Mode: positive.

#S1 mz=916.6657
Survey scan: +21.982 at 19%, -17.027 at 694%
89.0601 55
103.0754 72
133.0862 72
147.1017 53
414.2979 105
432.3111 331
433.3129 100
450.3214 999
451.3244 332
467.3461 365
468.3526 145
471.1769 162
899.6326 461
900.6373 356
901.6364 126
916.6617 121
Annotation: Best ion formula, uncertain: C52H90N3O10+. This ion alone may not settle the call. (p = 0.79). RT 4.1 min. Collision energy 20.
Assigned peaks: 916.6617 C52H90N3O10+ (precursor); 900.6373 C51H86N3O10+; 899.6326 C52H87N2O10+; 147.1017 C7H15O3+; 103.0754 C5H11O2+

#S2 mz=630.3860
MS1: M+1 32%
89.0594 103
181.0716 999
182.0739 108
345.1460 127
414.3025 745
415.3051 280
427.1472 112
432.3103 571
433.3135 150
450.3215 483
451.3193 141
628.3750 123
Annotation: Precursor loses C6H12O6 to 450.3215. Low-mass fragments fit 89.0594 C4H9O2+. No formula scored well. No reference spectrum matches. RT 4.1 min. Collision energy 20.

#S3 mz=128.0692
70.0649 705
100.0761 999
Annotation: Ion formula C6H10NO2+; adduct and structure open. May be an in-source fragment. (p = 0.99). RT 4.1 min. Collision energy 20.
Assigned peaks: 100.0761 C5H10NO+; 70.0649 C4H8N+

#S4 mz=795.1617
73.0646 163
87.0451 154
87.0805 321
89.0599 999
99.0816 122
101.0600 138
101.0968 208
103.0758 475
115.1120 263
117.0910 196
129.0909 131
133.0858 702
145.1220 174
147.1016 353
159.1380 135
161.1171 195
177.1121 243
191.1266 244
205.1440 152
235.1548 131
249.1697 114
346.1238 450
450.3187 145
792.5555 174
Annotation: Low-mass fragments fit 89.0599 C4H9O2+, 87.0451 C4H7O2+. Often a marker: 89.0599 (polyethylene glycol unit); isomers are possible. No formula scored well. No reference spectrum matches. The spectrum may be mixed. RT 4.1 min. Collision energy 20.

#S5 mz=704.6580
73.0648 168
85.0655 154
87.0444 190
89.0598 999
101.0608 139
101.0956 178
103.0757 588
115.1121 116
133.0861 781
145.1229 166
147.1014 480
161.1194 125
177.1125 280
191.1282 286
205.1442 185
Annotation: Low-mass fragments fit 89.0598 C4H9O2+, 87.0444 C4H7O2+. Often a marker: 89.0598 (polyethylene glycol unit); isomers are possible. No formula scored well. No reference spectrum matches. The spectrum may be mixed. RT 4.1 min. Collision energy 20.

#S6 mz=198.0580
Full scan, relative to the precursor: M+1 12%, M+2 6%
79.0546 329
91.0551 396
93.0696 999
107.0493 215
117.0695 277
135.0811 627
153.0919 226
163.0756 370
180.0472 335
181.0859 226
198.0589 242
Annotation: Ion C9H12NO2S+, likely [M+H]+ of C9H11NO2S; structure open. (p = 0.73). RT 4.1 min. Collision energy 20.
Assigned peaks: 198.0589 C9H12NO2S+ (precursor); 180.0472 C9H10NOS+; 135.0811 C9H11O+; 117.0695 C9H9+; 107.0493 C7H7O+; 93.0696 C7H9+; 91.0551 C7H7+; 79.0546 C6H7+

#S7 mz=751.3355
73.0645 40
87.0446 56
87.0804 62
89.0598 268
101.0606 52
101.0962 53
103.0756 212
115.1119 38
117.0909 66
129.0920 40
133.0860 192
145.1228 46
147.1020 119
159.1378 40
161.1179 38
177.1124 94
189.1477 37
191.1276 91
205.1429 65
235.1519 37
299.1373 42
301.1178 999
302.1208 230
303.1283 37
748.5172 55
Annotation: Low-mass fragments fit 89.0598 C4H9O2+, 87.0446 C4H7O2+. Often a marker: 89.0598 (polyethylene glycol unit); isomers are possible. No formula scored well. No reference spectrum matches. The spectrum may be mixed. RT 4.1 min. Collision energy 20.

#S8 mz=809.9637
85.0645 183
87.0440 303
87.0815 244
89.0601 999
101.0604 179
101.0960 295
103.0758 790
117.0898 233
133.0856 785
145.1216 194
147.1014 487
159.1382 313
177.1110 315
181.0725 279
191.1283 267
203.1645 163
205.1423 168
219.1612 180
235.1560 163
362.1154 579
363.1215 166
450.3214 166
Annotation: Low-mass fragments fit 89.0601 C4H9O2+, 87.0440 C4H7O2+. Often a marker: 89.0601 (polyethylene glycol unit); isomers are possible. No formula scored well. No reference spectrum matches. The spectrum may be mixed. RT 4.1 min. Collision energy 20.

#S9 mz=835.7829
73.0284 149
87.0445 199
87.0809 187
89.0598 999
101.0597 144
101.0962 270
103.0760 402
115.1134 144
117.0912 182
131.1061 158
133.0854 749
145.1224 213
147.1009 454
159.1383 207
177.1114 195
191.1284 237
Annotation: Low-mass fragments fit 115.1134 C7H15O+, 89.0598 C4H9O2+, 87.0445 C4H7O2+, 73.0284 C3H5O2+. Often a marker: 89.0598 (polyethylene glycol unit); isomers are possible. No formula scored well. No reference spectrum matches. The spectrum may be mixed. RT 4.2 min. Collision energy 20.

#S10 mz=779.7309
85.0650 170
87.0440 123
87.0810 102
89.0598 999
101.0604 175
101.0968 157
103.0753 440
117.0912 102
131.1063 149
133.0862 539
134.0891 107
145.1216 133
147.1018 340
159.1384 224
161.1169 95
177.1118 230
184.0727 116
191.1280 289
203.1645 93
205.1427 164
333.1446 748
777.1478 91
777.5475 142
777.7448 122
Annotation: Low-mass fragments fit 89.0598 C4H9O2+, 87.0440 C4H7O2+. Often a marker: 89.0598 (polyethylene glycol unit); isomers are possible. No formula scored well. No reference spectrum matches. The spectrum may be mixed. RT 4.2 min. Collision energy 20.

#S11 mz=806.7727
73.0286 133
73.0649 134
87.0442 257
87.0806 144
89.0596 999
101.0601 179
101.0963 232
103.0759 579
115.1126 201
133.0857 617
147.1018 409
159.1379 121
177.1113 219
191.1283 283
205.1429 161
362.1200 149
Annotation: Low-mass fragments fit 89.0596 C4H9O2+, 87.0442 C4H7O2+, 73.0286 C3H5O2+. Often a marker: 89.0596 (polyethylene glycol unit); isomers are possible. No formula scored well. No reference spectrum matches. The spectrum may be mixed. RT 4.2 min. Collision energy 20.

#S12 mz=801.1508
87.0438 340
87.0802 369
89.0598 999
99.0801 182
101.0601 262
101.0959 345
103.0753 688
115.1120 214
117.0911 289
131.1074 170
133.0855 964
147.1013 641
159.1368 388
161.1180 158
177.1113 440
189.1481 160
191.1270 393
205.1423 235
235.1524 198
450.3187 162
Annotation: Low-mass fragments fit 89.0598 C4H9O2+, 87.0438 C4H7O2+. Often a marker: 89.0598 (polyethylene glycol unit); isomers are possible. No formula scored well. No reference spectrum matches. The spectrum may be mixed. RT 4.2 min. Collision energy 20.

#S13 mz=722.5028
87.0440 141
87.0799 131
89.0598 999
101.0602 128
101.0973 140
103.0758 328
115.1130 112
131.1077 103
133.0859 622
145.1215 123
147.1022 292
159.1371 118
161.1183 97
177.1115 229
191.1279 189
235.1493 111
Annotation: Low-mass fragments fit 89.0598 C4H9O2+, 87.0440 C4H7O2+. Often a marker: 89.0598 (polyethylene glycol unit); isomers are possible. Tentative formulas, best first: C37H72NO12+ (score 0.15, explains 100%). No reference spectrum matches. The spectrum may be mixed. RT 4.2 min. Collision energy 20.

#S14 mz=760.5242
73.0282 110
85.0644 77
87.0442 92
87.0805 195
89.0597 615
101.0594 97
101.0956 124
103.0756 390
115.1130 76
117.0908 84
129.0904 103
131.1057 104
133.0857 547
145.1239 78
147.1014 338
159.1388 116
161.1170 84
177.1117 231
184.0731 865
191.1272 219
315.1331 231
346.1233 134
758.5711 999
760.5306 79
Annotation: Low-mass fragments fit 145.1239 C8H17O2+, 89.0597 C4H9O2+, 87.0442 C4H7O2+, 73.0282 C3H5O2+. Often a marker: 89.0597 (polyethylene glycol unit); isomers are possible. No formula scored well. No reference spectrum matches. The spectrum may be mixed. RT 4.2 min. Collision energy 20.

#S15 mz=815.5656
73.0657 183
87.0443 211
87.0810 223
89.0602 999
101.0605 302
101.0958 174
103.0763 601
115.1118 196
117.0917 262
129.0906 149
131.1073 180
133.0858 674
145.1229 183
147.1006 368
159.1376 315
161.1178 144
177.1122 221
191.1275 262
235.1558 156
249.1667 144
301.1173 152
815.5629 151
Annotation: Low-mass fragments fit 89.0602 C4H9O2+, 87.0443 C4H7O2+. Often a marker: 89.0602 (polyethylene glycol unit); isomers are possible. No formula scored well. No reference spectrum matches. The spectrum may be mixed. RT 4.2 min. Collision energy 20.

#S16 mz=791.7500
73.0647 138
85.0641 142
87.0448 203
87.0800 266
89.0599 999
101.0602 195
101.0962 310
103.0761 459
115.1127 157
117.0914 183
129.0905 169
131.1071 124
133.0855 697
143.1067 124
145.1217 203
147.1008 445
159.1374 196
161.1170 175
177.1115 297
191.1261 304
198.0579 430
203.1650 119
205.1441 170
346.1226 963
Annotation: Low-mass fragments fit 89.0599 C4H9O2+, 87.0448 C4H7O2+. Often a marker: 89.0599 (polyethylene glycol unit); isomers are possible. No formula scored well. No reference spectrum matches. The spectrum may be mixed. RT 4.2 min. Collision energy 20.

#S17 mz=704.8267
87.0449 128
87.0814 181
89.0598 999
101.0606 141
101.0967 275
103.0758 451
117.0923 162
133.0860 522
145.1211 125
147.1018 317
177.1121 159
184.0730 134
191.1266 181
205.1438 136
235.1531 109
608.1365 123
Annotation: Low-mass fragments fit 89.0598 C4H9O2+, 87.0449 C4H7O2+. Often a marker: 89.0598 (polyethylene glycol unit); isomers are possible. No formula scored well. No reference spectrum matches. The spectrum may be mixed. RT 4.2 min. Collision energy 20.

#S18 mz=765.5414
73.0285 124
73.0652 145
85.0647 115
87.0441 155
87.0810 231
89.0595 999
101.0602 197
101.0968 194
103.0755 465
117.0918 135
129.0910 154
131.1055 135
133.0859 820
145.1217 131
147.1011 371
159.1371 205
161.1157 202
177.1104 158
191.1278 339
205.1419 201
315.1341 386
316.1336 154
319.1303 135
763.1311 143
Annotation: Low-mass fragments fit 89.0595 C4H9O2+, 87.0441 C4H7O2+, 73.0285 C3H5O2+. Often a marker: 89.0595 (polyethylene glycol unit); isomers are possible. No formula scored well. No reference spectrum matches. The spectrum may be mixed. RT 4.2 min. Collision energy 20.

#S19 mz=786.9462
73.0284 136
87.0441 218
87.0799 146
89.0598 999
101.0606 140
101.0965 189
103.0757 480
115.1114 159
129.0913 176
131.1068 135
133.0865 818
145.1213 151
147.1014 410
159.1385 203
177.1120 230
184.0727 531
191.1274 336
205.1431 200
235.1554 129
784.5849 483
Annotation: Low-mass fragments fit 89.0598 C4H9O2+, 87.0441 C4H7O2+, 73.0284 C3H5O2+. Often a marker: 89.0598 (polyethylene glycol unit); isomers are possible. No formula scored well. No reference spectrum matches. The spectrum may be mixed. RT 4.2 min. Collision energy 20.

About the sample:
Species: Homo sapiens
MS platform: Bruker Impact II QqTOF
Study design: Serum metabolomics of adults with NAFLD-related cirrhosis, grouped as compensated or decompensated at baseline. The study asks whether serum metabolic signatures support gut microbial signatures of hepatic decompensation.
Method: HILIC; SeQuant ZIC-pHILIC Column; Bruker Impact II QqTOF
Clinical group: compensated NAFLD-related cirrhosis
Material: serum
This injection: chromatography: HILIC; SeQuant ZIC-pHILIC Column
Data set: Cirrhosis-related metabolomics study
